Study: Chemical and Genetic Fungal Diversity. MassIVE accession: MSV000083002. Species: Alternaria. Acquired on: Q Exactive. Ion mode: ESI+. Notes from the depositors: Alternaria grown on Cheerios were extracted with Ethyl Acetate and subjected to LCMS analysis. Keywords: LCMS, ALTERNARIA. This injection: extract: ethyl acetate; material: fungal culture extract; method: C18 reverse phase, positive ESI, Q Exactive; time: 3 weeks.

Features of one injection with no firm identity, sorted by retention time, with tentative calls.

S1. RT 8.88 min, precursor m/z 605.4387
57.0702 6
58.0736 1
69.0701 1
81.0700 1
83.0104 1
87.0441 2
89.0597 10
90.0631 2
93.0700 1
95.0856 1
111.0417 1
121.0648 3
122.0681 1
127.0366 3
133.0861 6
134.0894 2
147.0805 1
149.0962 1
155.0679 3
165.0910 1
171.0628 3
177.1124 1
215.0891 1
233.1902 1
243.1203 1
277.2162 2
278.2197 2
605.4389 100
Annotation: Ion C34H62NaO7+, likely [M+Na]+ of C34H62O7; structure open. This ion alone may not settle the call.
Peaks:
57.0702 = C4H9+
69.0701 = C5H9+
81.0700 = C6H9+
83.0104 = C2H4NaO2+
87.0441 = C4H7O2+
93.0700 = C7H9+
95.0856 = C7H11+
111.0417 = C4H8NaO2+
121.0648 = C8H9O+
127.0366 = C4H8NaO3+
147.0805 = C10H11O+
149.0962 = C10H13O+
155.0679 = C6H12NaO3+
165.0910 = C10H13O2+
171.0628 = C6H12NaO4+
215.0891 = C8H16NaO5+
233.1902 = C16H25O+
243.1203 = C10H20NaO5+
277.2162 = C18H29O2+
605.4389 = precursor

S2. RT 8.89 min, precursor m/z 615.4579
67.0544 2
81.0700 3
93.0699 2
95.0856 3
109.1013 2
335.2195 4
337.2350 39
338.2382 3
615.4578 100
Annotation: Tentative composition C36H64NaO6+. This scan alone may not settle the call.
Peaks:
67.0544 = C5H7+
81.0700 = C6H9+
93.0699 = C7H9+
95.0856 = C7H11+
109.1013 = C8H13+
335.2195 = C18H32NaO4+
337.2350 = C18H34NaO4+
615.4578 = precursor

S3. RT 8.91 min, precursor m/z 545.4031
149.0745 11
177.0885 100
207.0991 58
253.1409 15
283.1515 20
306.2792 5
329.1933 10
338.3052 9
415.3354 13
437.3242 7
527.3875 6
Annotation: No annotation.

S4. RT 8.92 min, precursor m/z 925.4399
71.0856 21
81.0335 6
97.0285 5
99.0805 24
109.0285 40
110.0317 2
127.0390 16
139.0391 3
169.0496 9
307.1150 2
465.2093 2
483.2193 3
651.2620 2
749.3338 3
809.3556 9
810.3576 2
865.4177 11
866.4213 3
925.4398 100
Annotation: Ion C44H70NaO19+, likely [M+Na]+ of C44H70O19; structure open.
Peaks:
71.0856 = C5H11+
81.0335 = C5H5O+
97.0285 = C5H5O2+
99.0805 = C6H11O+
109.0285 = C6H5O2+
127.0390 = C6H7O3+
139.0391 = C7H7O3+
169.0496 = C8H9O4+
307.1150 = C14H20NaO6+
465.2093 = C22H34NaO9+
483.2193 = C22H36NaO10+
651.2620 = C30H44NaO14+
749.3338 = C36H54NaO15+
809.3556 = C38H58NaO17+
865.4177 = C42H66NaO17+ (loss of C2H4O2)
925.4398 = precursor

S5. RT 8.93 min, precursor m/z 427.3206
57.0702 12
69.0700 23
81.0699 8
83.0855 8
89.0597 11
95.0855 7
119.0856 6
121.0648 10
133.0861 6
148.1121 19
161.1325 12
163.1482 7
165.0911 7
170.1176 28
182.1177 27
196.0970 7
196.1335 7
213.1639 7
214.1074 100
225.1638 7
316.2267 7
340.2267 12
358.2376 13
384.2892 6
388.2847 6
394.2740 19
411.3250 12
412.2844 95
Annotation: Composition C28H43O3+; not identified further. This scan alone may not settle the call. Much of the strong signal is not assigned to this ion.

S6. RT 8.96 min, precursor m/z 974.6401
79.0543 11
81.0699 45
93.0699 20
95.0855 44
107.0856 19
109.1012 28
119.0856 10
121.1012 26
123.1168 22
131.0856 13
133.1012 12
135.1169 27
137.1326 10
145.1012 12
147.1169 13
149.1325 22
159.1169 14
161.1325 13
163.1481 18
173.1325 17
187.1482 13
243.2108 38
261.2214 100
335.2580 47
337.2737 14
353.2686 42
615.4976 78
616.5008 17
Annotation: By mass alone: 173.1325 C13H17+, 163.1481 C12H19+, 161.1325 C12H17+, 159.1169 C12H15+, 149.1325 C11H17+, 147.1169 C11H15+, 145.1012 C11H13+, 137.1326 C10H17+, 135.1169 C10H15+, 133.1012 C10H13+, 131.0856 C10H11+, 123.1168 C9H15+, 119.0856 C9H11+, 109.1012 C8H13+, 107.0856 C8H11+, 95.0855 C7H11+, 93.0699 C7H9+, 81.0699 C6H9+, 79.0543 C6H7+.

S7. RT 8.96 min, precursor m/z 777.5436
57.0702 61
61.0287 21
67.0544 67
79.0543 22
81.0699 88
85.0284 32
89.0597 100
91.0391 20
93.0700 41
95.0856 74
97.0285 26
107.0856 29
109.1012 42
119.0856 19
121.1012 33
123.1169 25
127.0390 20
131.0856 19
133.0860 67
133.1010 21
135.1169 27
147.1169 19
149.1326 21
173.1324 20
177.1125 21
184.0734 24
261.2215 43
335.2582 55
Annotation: Tentative composition C43H79NaO8P+. This ion alone may not settle the call.
Peaks:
57.0702 = C4H9+
61.0287 = C2H5O2+
67.0544 = C5H7+
79.0543 = C6H7+
81.0699 = C6H9+
85.0284 = C4H5O2+
91.0391 = C3H7O3+
93.0700 = C7H9+
95.0856 = C7H11+
97.0285 = C5H5O2+
107.0856 = C8H11+
109.1012 = C8H13+
119.0856 = C9H11+
123.1169 = C9H15+
127.0390 = C6H7O3+
131.0856 = C10H11+
133.1010 = C10H13+
135.1169 = C10H15+
147.1169 = C11H15+
149.1326 = C11H17+
173.1324 = C13H17+
184.0734 = C9H12O4+•
261.2215 = C18H29O+
335.2582 = C21H35O3+

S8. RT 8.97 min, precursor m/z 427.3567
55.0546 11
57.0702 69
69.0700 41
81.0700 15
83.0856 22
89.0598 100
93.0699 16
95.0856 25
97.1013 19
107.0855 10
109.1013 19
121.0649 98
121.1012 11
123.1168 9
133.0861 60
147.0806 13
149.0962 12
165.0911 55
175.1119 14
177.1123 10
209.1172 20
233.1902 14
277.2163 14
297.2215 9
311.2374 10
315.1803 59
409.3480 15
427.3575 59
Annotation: Composition C29H47O2+; not identified further. This scan alone may not settle the call.
Peaks:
55.0546 = C4H7+
57.0702 = C4H9+
69.0700 = C5H9+
81.0700 = C6H9+
83.0856 = C6H11+
93.0699 = C7H9+
95.0856 = C7H11+
97.1013 = C7H13+
107.0855 = C8H11+
109.1013 = C8H13+
121.0649 = C8H9O+
123.1168 = C9H15+
147.0806 = C10H11O+
149.0962 = C10H13O+
165.0911 = C10H13O2+
175.1119 = C12H15O+
233.1902 = C16H25O+
277.2163 = C18H29O2+
297.2215 = C21H29O+
311.2374 = C22H31O+
409.3480 = C29H45O+ (loss of H2O)
427.3575 = precursor

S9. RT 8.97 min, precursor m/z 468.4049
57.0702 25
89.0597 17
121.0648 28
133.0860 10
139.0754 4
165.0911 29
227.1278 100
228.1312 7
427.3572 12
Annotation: Tentative composition C28H54NO4+.
Peaks:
57.0702 = C4H9+
121.0648 = C8H9O+
139.0754 = C8H11O2+
165.0911 = C10H13O2+
227.1278 = C12H19O4+

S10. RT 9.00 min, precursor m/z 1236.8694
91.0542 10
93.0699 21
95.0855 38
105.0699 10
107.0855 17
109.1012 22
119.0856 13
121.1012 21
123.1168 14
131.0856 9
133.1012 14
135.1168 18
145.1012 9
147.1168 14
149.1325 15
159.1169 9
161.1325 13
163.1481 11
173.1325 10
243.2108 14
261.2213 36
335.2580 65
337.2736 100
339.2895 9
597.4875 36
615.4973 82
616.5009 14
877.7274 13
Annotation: By mass alone: 173.1325 C13H17+, 163.1481 C12H19+, 161.1325 C12H17+, 159.1169 C12H15+, 149.1325 C11H17+, 147.1168 C11H15+, 145.1012 C11H13+, 135.1168 C10H15+, 133.1012 C10H13+, 131.0856 C10H11+, 123.1168 C9H15+, 119.0856 C9H11+, 109.1012 C8H13+, 107.0855 C8H11+, 105.0699 C8H9+, 95.0855 C7H11+, 93.0699 C7H9+, 91.0542 C7H7+.

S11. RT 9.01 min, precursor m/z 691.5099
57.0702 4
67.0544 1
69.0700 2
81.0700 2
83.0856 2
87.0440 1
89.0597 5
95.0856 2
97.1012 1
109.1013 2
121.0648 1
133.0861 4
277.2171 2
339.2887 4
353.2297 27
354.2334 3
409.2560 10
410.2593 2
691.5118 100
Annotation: By mass alone: 133.0861 C6H13O3+, 121.0648 C8H9O+, 109.1013 C8H13+, 95.0856 C7H11+, 89.0597 C4H9O2+, 87.0440 C4H7O2+, 83.0856 C6H11+, 81.0700 C6H9+, 69.0700 C5H9+, 67.0544 C5H7+, 57.0702 C4H9+. Possible markers: 89.0597 (polyethylene glycol unit). Formula candidates: C39H72NaO8+ (93% of fragment height).

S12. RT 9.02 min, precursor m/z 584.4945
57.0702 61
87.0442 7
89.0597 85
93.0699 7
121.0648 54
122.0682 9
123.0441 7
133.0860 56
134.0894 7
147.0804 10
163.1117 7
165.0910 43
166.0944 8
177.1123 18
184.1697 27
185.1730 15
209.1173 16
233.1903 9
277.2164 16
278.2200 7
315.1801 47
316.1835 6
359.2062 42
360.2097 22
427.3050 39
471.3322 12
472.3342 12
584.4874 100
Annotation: By mass alone: 163.1117 C11H15O+, 133.0860 C6H13O3+, 123.0441 C7H7O2+, 121.0648 C8H9O+, 93.0699 C7H9+, 89.0597 C4H9O2+, 87.0442 C4H7O2+, 57.0702 C4H9+. Possible markers: 133.0860 (polyethylene glycol unit), 89.0597 (polyethylene glycol unit).

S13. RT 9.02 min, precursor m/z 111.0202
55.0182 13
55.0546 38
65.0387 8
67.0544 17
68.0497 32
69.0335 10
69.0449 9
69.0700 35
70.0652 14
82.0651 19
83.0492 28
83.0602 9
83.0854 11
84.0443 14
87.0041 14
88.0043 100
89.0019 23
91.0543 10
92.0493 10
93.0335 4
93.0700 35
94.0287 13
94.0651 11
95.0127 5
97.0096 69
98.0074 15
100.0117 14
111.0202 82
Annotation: By mass alone: 55.0182 C3H3O+.

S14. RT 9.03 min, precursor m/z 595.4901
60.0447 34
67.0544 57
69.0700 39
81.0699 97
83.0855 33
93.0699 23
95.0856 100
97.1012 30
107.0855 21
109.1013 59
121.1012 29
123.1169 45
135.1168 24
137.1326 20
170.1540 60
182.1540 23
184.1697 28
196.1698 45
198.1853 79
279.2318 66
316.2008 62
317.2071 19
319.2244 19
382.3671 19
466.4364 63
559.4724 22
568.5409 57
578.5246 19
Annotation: By mass alone: 170.1540 C10H20NO+, 137.1326 C10H17+, 135.1168 C10H15+, 123.1169 C9H15+, 109.1013 C8H13+, 107.0855 C8H11+, 97.1012 C7H13+, 95.0856 C7H11+, 93.0699 C7H9+, 83.0855 C6H11+, 81.0699 C6H9+, 69.0700 C5H9+, 67.0544 C5H7+, 60.0447 C2H6NO+.

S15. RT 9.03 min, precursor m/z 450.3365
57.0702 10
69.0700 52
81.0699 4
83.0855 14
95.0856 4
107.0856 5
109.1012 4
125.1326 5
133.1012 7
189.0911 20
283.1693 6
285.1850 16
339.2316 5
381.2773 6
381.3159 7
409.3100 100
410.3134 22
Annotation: Formula candidates: C30H44NO2+ (89% of fragment height). Under C30H44NO2+: main product ions: 409.3100 C28H41O2+, 381.3159 C27H41O+, 339.2316 C23H31O2+, 285.1850 C19H25O2+, 283.1693 C19H23O2+, 189.0911 C12H13O2+, 133.1012 C10H13+, 125.1326 C9H17+, 109.1012 C8H13+, 107.0856 C8H11+, 95.0856 C7H11+, 83.0855 C6H11+, 81.0699 C6H9+, 69.0700 C5H9+, 57.0702 C4H9+.

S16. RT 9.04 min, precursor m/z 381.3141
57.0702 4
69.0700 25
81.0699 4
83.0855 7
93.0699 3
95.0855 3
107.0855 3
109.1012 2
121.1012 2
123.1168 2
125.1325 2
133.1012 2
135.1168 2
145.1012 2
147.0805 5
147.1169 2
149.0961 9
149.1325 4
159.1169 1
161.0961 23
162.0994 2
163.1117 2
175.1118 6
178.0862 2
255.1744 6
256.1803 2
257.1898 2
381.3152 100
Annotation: Tentative composition C27H41O+.
Peaks:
57.0702 = C4H9+
69.0700 = C5H9+
81.0699 = C6H9+
83.0855 = C6H11+
93.0699 = C7H9+
95.0855 = C7H11+
107.0855 = C8H11+
109.1012 = C8H13+
123.1168 = C9H15+
125.1325 = C9H17+
133.1012 = C10H13+
135.1168 = C10H15+
145.1012 = C11H13+
147.0805 = C10H11O+
147.1169 = C11H15+
149.0961 = C10H13O+
149.1325 = C11H17+
159.1169 = C12H15+
161.0961 = C11H13O+
163.1117 = C11H15O+
175.1118 = C12H15O+
255.1744 = C18H23O+
257.1898 = C18H25O+
381.3152 = precursor

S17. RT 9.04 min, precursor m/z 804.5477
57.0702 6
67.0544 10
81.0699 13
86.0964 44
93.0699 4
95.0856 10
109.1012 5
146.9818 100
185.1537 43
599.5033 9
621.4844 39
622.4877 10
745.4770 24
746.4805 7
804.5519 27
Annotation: A weak lead: PC 36:4, C44H80NO8P, [M+Na]+.
Peaks:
57.0702 = C4H9+
67.0544 = C5H7+
81.0699 = C6H9+
86.0964 = C5H12N+
93.0699 = C7H9+
95.0856 = C7H11+
109.1012 = C8H13+
146.9818 = C2H5NaO4P+
185.1537 = C11H21O2+
745.4770 = C41H71NaO8P+ (loss of C3H9N)
804.5519 = precursor

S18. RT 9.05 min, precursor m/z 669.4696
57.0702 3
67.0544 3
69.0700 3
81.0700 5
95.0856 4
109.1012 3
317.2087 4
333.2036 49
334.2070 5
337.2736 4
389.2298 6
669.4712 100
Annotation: Tentative composition C39H66NaO7+.
Peaks:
57.0702 = C4H9+
67.0544 = C5H7+
69.0700 = C5H9+
81.0700 = C6H9+
95.0856 = C7H11+
109.1012 = C8H13+
317.2087 = C18H30NaO3+
333.2036 = C18H30NaO4+
337.2736 = C21H37O3+
389.2298 = C21H34NaO5+
669.4712 = precursor

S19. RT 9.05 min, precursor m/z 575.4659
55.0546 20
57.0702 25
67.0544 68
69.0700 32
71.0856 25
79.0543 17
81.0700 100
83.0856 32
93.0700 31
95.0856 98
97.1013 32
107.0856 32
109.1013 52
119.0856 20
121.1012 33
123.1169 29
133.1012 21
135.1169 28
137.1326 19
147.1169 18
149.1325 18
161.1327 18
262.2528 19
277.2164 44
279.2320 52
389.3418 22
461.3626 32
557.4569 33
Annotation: Tentative composition C36H63O5+.
Peaks:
55.0546 = C4H7+
57.0702 = C4H9+
67.0544 = C5H7+
69.0700 = C5H9+
71.0856 = C5H11+
79.0543 = C6H7+
81.0700 = C6H9+
83.0856 = C6H11+
93.0700 = C7H9+
95.0856 = C7H11+
97.1013 = C7H13+
107.0856 = C8H11+
109.1013 = C8H13+
119.0856 = C9H11+
123.1169 = C9H15+
133.1012 = C10H13+
135.1169 = C10H15+
137.1326 = C10H17+
147.1169 = C11H15+
149.1325 = C11H17+
161.1327 = C12H17+
277.2164 = C18H29O2+
279.2320 = C18H31O2+
389.3418 = C26H45O2+
461.3626 = C29H49O4+
557.4569 = C36H61O4+ (loss of H2O)
